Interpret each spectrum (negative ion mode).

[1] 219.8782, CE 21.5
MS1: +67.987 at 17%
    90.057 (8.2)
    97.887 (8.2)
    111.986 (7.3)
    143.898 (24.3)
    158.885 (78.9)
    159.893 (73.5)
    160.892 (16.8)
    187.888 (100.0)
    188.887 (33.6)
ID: Reads as inorganic or metal-containing ion. Confidence 0.80. tR 23.0 min.

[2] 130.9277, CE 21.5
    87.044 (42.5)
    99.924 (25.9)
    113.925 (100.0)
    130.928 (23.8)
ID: Reads as inorganic or metal-containing ion. Confidence 0.80. The spectrum may be mixed. tR 23.0 min.

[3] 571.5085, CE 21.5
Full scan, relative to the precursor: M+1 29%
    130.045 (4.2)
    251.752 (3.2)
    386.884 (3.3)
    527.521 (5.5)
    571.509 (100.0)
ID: Reads as inorganic or metal-containing ion. Confidence 0.65. tR 22.8 min.

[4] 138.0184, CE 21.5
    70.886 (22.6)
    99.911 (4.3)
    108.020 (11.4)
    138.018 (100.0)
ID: Reads as inorganic or metal-containing ion. A better scan would help confirm this. Confidence 0.78. tR 23.0 min.

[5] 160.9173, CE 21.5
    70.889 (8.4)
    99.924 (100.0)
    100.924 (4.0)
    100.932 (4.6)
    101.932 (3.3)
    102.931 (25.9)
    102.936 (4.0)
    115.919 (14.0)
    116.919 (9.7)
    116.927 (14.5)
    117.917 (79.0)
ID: Reads as inorganic or metal-containing ion. Confidence 0.80. The spectrum may be mixed. tR 23.0 min.

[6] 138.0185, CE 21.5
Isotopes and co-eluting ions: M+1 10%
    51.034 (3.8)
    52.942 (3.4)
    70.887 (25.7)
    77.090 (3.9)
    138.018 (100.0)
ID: Reads as inorganic or metal-containing ion. Confidence 0.65. tR 22.8 min.

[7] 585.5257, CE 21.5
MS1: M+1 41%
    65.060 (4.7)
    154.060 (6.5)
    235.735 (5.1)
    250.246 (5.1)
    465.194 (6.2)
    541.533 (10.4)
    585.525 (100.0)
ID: Tentative composition C39H69O3-. A better scan would help confirm this. tR 23.0 min.

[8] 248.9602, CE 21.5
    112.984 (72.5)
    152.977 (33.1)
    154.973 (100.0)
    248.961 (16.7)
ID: Reads as inorganic or metal-containing ion. Confidence 0.80. tR 23.0 min.

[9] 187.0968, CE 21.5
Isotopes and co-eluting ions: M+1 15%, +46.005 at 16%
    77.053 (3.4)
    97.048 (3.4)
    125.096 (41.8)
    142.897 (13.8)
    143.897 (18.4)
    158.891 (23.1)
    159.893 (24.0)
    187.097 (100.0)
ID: Reads as inorganic or metal-containing ion. A better scan would help confirm this. Confidence 0.78. tR 22.9 min.

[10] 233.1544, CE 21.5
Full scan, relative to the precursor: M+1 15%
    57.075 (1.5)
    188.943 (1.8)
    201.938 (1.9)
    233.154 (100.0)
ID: Reads as inorganic or metal-containing ion. A better scan would help confirm this. Confidence 0.78. tR 23.0 min.

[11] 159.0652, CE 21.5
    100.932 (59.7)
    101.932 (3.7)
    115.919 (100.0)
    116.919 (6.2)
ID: Reads as inorganic or metal-containing ion. Confidence 0.80. The spectrum may be mixed. tR 23.0 min.

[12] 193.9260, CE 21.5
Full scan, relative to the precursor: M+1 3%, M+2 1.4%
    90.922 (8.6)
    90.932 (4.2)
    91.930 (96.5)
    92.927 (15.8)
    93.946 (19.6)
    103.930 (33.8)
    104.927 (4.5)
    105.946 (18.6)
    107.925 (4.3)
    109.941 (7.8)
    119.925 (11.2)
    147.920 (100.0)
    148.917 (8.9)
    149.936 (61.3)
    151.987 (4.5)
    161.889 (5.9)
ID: Reads as inorganic or metal-containing ion. Confidence 0.80. tR 22.8 min.

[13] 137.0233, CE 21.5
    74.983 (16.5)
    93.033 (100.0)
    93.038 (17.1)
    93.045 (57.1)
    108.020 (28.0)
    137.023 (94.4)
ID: Precursor loses CO2 to 93.033. No confident formula. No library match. The spectrum may be mixed. tR 23.0 min.

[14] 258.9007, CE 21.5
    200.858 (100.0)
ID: Reads as inorganic or metal-containing ion. A better scan would help confirm this. Confidence 0.78. tR 23.0 min.

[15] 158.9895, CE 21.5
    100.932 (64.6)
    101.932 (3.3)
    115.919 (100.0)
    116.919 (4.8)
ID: Reads as inorganic or metal-containing ion. Confidence 0.80. The spectrum may be mixed. tR 22.9 min.

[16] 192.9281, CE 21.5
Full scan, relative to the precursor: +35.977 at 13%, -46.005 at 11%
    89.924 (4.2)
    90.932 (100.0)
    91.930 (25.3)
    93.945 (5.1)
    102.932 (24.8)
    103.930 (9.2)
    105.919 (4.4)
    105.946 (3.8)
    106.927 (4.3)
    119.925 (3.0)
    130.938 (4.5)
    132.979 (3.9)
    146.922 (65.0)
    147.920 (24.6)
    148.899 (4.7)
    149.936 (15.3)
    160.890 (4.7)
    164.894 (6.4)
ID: Reads as inorganic or metal-containing ion. Confidence 0.80. tR 23.0 min.

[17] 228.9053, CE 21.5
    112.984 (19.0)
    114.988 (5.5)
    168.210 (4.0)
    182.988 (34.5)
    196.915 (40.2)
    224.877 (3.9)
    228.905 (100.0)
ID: Reads as inorganic or metal-containing ion. Confidence 0.80. tR 22.8 min.

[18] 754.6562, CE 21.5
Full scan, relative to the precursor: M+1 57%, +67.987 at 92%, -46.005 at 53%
    407.101 (3.0)
    708.651 (100.0) [C44H86NO5- (loss of CH2O2)]
ID: Tentative composition C45H88NO7-. Class: Sphingolipids. Confidence 0.82. tR 22.8 min.

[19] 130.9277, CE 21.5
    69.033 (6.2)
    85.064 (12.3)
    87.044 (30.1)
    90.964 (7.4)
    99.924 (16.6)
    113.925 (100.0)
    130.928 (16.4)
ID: Reads as inorganic or metal-containing ion. Confidence 0.80. The spectrum may be mixed. tR 22.8 min.

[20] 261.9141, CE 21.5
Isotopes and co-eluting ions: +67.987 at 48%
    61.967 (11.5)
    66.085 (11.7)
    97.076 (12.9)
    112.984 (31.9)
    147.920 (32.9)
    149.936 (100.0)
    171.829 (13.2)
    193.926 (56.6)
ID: Reads as inorganic or metal-containing ion. Confidence 0.80. tR 22.9 min.

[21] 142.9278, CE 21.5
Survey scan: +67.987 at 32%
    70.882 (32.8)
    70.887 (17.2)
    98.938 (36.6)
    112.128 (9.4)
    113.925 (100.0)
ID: Reads as inorganic or metal-containing ion. Confidence 0.65. tR 22.9 min.

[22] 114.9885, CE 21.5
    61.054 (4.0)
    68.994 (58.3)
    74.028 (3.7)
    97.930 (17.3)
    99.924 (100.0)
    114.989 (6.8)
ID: Reads as inorganic or metal-containing ion. A better scan would help confirm this. Confidence 0.78. The spectrum may be mixed. tR 23.0 min.

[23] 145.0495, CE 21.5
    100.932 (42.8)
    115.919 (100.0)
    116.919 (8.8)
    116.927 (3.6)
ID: Reads as inorganic or metal-containing ion. Confidence 0.80. The spectrum may be mixed. tR 22.9 min.

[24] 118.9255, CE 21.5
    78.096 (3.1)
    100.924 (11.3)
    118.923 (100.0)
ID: Reads as inorganic or metal-containing ion. A better scan would help confirm this. Confidence 0.78. The spectrum may be mixed. tR 23.0 min.

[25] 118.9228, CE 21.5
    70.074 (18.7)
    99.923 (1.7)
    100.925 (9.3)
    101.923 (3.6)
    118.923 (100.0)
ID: Reads as inorganic or metal-containing ion. Confidence 0.80. The spectrum may be mixed. tR 23.0 min.

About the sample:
Organism or sample type: Solanum lycopersicum
Instrument: Thermo Q Exactive Plus Orbitrap
Method: C30 reversed phase, negative mode
Extract: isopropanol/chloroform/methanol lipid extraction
Material: roots
Treatment: hypoxia (48 h waterlogging)
Strain: Moneymaker
Sample: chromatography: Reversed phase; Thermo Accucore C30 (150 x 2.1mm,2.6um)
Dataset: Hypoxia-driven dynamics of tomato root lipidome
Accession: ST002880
